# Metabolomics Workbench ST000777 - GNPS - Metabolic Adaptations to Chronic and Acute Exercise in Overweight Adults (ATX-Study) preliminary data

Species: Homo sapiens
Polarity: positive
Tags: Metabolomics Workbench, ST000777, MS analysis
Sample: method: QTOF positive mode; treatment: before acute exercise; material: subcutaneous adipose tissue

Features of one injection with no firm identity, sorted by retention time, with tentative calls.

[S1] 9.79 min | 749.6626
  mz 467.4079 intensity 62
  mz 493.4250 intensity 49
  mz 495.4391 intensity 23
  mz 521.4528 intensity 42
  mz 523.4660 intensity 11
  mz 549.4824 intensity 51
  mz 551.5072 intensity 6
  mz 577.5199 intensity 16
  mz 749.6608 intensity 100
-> Ion formula probably C47H89O6+. Another ion of the same compound would help confirm this.
Peak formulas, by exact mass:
  467.4079: C29H55O4+
  493.4250: C31H57O4+
  495.4391: C31H59O4+
  577.5199: C37H69O4+ (loss of C10H20O2)
  749.6608: C47H89O6+ precursor

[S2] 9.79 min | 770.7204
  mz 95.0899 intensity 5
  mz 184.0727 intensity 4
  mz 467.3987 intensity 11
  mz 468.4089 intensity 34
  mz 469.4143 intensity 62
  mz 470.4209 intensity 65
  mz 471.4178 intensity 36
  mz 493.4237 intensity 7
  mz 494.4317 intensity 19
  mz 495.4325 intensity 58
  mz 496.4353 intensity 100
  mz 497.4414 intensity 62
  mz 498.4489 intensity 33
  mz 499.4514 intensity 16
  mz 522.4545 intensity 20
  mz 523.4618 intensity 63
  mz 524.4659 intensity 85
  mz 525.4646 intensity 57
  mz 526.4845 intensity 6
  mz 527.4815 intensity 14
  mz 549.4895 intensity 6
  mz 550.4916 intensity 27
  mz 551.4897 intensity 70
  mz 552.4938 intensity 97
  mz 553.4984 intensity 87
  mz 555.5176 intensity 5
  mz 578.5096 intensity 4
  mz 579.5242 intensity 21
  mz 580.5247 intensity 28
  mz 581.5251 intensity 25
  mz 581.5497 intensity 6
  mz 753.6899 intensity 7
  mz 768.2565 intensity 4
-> Ion formula probably C47H96NO6+.

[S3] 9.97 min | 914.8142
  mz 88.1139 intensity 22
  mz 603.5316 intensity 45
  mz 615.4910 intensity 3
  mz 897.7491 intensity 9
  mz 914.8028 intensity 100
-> Ion formula probably C58H108NO6+. The call may need more than this one scan.
Peak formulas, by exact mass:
  603.5316: C39H71O4+

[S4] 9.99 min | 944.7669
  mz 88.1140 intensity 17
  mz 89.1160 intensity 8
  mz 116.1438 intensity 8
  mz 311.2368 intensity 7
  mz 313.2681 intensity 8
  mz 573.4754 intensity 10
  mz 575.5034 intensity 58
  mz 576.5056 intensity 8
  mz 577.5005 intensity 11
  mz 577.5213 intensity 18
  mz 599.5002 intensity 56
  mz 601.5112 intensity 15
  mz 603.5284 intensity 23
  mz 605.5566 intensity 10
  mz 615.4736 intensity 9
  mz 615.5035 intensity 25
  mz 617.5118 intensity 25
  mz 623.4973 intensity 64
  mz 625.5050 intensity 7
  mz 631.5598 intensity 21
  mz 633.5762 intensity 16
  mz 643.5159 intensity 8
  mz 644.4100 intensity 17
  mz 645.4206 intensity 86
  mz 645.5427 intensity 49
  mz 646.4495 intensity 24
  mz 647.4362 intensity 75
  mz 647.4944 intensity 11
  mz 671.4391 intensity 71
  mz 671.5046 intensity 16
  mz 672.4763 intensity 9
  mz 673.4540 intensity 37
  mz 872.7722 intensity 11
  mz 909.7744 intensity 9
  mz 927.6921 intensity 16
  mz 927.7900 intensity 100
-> Ion formula C61H102NO6+; adduct and structure open.

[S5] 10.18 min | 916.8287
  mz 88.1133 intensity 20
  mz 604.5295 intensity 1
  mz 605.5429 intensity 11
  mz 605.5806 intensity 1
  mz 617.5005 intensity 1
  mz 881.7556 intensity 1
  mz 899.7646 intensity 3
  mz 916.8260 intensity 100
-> Ion formula C58H110NO6+; adduct and structure open. A better scan would help confirm this.

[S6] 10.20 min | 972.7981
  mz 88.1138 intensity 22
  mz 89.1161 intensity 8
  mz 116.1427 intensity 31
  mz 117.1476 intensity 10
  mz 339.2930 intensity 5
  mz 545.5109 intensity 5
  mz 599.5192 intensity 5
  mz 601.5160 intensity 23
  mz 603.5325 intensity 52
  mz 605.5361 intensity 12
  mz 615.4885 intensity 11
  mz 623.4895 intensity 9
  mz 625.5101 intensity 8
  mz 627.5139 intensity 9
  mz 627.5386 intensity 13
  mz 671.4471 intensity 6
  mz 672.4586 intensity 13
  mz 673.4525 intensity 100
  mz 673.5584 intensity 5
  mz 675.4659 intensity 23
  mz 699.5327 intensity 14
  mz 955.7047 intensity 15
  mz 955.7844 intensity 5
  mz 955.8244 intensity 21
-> Ion formula probably C63H106NO6+.

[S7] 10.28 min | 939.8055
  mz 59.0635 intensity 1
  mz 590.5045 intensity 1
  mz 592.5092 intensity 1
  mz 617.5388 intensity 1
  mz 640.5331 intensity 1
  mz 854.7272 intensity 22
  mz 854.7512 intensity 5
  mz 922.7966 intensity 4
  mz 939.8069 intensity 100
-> Ion formula probably C59H107N2O6+. Another ion of the same compound would help confirm this.
Peak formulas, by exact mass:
  592.5092: C40H66NO2+
  640.5331: C41H70NO4+
  854.7272: C54H96NO6+ (loss of C5H11N)
  939.8069: C59H107N2O6+ precursor

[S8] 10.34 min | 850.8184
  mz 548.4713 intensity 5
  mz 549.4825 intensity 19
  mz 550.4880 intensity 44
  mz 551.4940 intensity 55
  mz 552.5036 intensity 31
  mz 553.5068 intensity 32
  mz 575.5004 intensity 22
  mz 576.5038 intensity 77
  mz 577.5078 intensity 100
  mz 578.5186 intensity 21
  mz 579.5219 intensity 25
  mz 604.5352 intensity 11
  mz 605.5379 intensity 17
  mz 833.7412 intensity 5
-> Ion formula probably C54H108NO5+. The call may need more than this one scan.

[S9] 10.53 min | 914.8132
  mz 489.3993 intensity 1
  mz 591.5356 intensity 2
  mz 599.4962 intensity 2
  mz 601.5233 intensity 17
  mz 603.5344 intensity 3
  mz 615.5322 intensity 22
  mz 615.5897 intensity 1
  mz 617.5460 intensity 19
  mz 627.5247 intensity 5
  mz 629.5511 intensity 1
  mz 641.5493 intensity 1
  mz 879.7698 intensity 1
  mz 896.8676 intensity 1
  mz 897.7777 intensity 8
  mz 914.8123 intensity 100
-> Ion formula C58H108NO6+; adduct and structure open.

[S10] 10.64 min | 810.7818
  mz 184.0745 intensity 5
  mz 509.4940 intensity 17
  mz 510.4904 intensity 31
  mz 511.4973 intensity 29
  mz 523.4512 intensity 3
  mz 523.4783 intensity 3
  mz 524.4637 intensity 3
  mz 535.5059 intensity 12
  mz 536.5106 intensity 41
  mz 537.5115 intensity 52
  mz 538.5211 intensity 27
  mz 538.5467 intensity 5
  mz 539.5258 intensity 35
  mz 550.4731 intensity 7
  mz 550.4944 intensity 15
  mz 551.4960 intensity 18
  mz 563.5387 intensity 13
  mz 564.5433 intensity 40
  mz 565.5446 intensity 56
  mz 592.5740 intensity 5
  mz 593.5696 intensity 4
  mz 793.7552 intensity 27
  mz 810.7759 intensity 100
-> Ion formula probably C51H102NO5+. What was isolated is the M+2 isotope of that ion.

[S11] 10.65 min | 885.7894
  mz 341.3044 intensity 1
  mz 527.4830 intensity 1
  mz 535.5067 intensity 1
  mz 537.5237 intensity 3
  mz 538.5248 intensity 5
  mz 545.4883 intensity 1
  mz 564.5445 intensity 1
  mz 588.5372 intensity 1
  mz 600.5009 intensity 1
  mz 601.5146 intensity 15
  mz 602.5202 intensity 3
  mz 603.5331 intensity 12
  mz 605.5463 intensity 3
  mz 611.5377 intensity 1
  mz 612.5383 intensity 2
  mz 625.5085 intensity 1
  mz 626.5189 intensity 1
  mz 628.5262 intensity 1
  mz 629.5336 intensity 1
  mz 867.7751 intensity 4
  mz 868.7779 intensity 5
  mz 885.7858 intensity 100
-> Ion formula probably C57H105O6+. Another ion of the same compound would help confirm this.

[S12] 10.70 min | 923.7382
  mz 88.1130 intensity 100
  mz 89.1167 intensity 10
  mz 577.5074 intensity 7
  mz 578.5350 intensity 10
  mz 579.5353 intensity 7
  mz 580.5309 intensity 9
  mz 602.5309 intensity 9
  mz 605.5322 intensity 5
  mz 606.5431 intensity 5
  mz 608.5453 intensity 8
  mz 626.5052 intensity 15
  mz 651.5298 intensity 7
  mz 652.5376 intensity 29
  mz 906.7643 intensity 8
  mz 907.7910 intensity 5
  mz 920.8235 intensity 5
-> Ion formula probably C57H104KO6+. Another ion of the same compound would help confirm this.

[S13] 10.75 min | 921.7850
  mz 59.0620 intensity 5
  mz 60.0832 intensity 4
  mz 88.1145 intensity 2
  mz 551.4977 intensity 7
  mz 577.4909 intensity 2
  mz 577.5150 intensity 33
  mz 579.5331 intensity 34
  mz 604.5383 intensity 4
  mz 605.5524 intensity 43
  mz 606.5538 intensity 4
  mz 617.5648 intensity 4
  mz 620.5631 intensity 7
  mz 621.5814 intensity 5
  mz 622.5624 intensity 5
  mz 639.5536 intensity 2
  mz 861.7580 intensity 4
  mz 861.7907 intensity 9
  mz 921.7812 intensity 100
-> Ion formula probably C58H106NaO6+.
Peak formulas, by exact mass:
  551.4977: C33H68NaO4+
  577.5150: C35H70NaO4+
  605.5524: C39H73O4+
  617.5648: C42H74NaO+
  622.5624: C41H75NaO2+•
  921.7812: C58H106NaO6+ precursor

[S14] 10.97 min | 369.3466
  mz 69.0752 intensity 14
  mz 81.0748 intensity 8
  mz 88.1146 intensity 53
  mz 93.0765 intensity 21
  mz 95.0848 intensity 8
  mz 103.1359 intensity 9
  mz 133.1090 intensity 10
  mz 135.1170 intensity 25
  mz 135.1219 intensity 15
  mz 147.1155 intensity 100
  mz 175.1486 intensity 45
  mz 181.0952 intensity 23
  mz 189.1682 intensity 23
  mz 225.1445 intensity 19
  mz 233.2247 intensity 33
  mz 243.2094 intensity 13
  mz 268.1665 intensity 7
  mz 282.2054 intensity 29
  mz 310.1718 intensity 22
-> Low-mass fragments fit 135.1170 C10H15+, 95.0848 C7H11+. Formula: undetermined. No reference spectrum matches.

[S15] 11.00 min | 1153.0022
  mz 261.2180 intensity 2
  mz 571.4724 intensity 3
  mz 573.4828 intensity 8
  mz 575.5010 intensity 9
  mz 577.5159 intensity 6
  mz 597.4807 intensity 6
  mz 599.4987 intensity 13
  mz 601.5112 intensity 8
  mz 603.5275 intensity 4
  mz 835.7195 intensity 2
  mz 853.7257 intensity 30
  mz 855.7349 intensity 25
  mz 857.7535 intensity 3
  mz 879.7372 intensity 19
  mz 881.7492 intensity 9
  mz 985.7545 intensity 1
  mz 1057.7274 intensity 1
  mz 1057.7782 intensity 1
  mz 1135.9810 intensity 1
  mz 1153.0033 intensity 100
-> Ion formula C73H134NO8+; adduct and structure open.
